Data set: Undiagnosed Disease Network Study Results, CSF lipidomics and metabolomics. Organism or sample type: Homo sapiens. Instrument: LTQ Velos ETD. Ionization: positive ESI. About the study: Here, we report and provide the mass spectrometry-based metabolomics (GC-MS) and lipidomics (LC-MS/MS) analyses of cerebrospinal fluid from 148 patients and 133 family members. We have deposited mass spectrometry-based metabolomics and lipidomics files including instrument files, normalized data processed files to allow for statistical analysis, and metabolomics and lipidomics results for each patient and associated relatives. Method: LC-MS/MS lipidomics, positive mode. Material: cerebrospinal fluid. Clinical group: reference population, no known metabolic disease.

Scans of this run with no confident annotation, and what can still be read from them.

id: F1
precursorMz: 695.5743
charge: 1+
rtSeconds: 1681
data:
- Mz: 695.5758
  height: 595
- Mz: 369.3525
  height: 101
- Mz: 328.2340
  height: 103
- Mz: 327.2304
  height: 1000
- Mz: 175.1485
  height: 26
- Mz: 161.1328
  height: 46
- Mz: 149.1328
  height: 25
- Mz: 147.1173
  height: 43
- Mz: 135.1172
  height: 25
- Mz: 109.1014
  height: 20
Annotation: Fragment formulas: 369.3525 C27H45+, 327.2304 C20H32NaO2+, 161.1328 C12H17+. Likely the lipid CE 20:4 (C47H76O2, [M+Na]+).

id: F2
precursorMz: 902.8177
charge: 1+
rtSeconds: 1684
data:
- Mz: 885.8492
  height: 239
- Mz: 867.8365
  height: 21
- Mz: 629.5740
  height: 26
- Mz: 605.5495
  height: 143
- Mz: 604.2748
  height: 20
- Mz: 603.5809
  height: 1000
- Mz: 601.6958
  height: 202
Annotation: Ion formula C57H108NO6+; adduct and structure open. This scan alone may not settle the call.

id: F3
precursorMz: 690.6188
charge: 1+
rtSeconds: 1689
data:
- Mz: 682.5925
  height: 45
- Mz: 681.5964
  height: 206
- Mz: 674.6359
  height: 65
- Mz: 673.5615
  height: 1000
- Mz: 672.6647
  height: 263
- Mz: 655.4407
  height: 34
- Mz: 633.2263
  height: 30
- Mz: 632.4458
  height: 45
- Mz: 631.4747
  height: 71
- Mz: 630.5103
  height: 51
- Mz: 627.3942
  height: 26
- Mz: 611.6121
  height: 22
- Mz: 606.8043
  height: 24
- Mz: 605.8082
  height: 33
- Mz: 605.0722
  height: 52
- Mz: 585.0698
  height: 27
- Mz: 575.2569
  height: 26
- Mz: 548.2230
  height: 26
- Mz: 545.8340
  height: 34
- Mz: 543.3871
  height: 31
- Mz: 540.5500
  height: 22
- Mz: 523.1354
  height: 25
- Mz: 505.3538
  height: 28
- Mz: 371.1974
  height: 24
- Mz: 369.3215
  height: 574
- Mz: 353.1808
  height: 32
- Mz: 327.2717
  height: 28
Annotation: Best ion formula, uncertain: C47H80NO2+. This scan alone may not settle the call. Some main peaks are unassigned, so the spectrum may be mixed.

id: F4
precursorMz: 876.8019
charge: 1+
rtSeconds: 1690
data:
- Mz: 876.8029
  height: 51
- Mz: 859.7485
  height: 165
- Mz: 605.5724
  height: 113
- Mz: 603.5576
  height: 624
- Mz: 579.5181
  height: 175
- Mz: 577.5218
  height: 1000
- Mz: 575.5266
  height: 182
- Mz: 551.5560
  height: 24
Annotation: Ion C55H106NO6+, likely [M+NH4]+ of C55H102O6; structure open. Likely class: Glycerolipids. This scan alone may not settle the call.

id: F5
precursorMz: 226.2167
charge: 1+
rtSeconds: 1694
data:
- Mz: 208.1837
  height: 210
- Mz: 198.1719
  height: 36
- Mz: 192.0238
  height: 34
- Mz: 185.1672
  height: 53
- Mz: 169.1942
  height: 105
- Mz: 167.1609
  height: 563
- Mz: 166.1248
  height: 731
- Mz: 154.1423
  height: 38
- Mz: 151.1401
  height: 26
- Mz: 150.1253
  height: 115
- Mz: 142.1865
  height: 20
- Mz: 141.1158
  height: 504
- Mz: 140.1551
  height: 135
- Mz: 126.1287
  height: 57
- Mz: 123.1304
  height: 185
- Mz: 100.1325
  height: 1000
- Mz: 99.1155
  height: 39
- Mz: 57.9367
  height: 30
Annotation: Best ion formula, uncertain: C14H28NO+. This scan alone may not settle the call. Some main peaks are unassigned, so the spectrum may be mixed.

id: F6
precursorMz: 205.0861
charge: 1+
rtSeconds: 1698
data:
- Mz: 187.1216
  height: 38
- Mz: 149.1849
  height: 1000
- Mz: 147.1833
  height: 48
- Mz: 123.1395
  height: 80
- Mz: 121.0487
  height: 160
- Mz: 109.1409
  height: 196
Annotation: Best ion formula, uncertain: C12H13O3+. This scan alone may not settle the call. Some main peaks are unassigned, so the spectrum may be mixed.

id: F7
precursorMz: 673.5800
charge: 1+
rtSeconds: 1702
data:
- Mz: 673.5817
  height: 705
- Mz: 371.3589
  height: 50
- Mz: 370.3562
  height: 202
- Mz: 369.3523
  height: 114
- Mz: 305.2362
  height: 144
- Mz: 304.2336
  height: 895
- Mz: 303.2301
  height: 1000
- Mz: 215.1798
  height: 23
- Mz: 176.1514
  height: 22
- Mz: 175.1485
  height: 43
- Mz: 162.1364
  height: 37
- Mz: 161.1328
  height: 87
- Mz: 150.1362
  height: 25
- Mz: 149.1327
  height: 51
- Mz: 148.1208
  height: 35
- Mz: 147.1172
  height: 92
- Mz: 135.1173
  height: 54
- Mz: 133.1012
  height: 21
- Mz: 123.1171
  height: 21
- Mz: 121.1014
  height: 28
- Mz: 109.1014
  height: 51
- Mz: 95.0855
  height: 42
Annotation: Likely the lipid CE 18:2 (C45H76O2, [M+Na]+). The selected precursor is its M+2 isotope peak.

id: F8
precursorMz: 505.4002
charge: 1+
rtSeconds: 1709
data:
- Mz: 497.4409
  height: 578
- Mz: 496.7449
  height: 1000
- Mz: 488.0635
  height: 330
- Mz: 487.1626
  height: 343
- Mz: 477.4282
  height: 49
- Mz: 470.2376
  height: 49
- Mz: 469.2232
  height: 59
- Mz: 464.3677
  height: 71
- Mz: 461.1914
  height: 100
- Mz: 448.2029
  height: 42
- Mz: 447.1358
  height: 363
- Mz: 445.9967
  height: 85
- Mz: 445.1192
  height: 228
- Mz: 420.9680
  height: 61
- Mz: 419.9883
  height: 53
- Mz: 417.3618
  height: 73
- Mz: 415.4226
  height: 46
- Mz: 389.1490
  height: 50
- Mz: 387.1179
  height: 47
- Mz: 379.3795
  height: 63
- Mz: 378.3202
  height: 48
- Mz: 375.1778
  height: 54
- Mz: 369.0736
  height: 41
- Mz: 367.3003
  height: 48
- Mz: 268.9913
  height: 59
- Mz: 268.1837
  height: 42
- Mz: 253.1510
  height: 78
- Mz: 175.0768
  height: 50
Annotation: Best ion formula, uncertain: C30H53N2O4+. This scan alone may not settle the call. Some main peaks are unassigned, so the spectrum may be mixed.

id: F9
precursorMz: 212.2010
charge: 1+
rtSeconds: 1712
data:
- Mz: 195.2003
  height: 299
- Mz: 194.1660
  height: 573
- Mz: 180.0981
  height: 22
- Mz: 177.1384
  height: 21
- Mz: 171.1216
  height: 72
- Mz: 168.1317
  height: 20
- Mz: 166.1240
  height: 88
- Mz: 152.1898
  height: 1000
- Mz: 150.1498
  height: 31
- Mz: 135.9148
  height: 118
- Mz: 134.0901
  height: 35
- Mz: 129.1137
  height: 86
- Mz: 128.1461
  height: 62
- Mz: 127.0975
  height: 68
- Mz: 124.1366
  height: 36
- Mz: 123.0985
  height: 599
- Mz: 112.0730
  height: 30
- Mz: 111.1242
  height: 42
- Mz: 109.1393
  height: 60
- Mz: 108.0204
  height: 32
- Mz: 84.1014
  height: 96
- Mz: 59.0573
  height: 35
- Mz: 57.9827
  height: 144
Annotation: Best ion formula, uncertain: C13H26NO+. Some main peaks are unassigned, so the spectrum may be mixed.

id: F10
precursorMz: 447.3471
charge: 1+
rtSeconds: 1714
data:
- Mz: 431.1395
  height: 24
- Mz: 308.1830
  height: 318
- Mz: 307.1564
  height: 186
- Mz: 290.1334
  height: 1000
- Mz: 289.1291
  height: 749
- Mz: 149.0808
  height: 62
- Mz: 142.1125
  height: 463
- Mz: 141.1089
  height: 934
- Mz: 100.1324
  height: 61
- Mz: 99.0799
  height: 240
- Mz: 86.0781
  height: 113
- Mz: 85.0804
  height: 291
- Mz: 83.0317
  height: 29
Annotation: Best ion formula, uncertain: C28H47O4+. Some main peaks are unassigned, so the spectrum may be mixed.

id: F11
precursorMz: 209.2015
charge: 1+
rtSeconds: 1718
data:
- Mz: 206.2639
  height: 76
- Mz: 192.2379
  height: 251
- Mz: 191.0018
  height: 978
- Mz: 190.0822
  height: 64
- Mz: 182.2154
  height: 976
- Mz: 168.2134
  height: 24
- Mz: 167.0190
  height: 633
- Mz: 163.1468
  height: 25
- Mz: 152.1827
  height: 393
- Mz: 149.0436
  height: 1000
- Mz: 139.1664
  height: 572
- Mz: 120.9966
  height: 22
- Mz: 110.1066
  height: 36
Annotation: Ion formula C13H25N2+; adduct and structure open. This scan alone may not settle the call. Some main peaks are unassigned, so the spectrum may be mixed.

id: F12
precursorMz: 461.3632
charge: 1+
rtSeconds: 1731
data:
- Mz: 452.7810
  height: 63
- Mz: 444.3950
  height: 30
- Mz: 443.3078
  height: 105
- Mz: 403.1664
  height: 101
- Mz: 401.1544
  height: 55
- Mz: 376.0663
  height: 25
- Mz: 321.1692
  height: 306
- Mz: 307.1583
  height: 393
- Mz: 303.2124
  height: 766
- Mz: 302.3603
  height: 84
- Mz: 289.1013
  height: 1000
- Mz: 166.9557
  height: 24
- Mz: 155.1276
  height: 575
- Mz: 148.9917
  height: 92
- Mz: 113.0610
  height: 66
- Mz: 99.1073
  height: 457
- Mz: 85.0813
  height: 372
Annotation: Best ion formula, uncertain: C29H49O4+. This ion alone may not settle the call. Some main peaks are unassigned, so the spectrum may be mixed.

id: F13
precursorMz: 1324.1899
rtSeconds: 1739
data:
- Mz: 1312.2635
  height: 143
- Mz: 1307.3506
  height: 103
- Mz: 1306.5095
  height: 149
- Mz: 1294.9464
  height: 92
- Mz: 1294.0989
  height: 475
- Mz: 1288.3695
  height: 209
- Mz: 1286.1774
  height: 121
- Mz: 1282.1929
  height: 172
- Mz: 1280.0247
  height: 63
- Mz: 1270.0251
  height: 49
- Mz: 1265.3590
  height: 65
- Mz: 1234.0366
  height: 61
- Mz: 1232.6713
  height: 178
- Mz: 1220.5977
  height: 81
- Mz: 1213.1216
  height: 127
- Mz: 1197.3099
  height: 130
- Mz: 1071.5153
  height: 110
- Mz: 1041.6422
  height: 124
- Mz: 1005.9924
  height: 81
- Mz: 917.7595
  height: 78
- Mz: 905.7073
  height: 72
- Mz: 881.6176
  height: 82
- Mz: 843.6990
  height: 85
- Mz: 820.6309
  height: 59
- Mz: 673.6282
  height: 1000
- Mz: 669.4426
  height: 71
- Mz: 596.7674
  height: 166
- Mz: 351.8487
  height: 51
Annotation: Ion formula C90H156NaO4+; adduct and structure open. This ion alone may not settle the call.

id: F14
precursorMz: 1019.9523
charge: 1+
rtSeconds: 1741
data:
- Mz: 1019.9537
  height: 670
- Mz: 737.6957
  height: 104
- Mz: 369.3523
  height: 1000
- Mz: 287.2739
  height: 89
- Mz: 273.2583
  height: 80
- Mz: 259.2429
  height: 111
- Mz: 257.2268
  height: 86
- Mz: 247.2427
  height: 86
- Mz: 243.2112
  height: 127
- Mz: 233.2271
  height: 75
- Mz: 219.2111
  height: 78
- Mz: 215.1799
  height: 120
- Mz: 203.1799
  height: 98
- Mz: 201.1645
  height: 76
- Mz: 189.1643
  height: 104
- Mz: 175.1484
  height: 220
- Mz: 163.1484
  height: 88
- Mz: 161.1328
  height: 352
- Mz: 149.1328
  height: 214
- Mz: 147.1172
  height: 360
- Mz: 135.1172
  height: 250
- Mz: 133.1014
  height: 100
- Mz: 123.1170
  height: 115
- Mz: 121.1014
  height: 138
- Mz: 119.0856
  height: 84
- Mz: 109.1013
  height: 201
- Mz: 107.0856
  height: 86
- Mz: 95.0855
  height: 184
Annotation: Fragments with one fitting formula: 161.1328 C12H17+, 149.1328 C11H17+, 147.1172 C11H15+, 135.1172 C10H15+, 123.1170 C9H15+, 121.1014 C9H13+, 109.1013 C8H13+, 95.0855 C7H11+.

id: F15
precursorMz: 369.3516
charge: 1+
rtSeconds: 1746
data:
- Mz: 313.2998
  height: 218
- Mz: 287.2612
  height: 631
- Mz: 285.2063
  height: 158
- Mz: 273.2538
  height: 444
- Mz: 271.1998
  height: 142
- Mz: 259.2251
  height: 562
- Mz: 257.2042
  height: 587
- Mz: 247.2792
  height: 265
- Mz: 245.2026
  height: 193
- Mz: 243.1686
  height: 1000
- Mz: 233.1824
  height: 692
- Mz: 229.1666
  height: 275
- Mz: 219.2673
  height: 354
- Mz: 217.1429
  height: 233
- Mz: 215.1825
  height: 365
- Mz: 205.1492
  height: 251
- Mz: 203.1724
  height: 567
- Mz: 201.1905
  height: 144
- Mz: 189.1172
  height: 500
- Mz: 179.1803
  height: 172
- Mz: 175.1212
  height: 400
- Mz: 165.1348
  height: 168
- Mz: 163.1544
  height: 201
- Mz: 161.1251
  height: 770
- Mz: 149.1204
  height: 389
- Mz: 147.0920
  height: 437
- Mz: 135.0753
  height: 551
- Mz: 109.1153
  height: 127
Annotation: Best ion formula, uncertain: C27H45+. This scan alone may not settle the call. Some main peaks are unassigned, so the spectrum may be mixed.
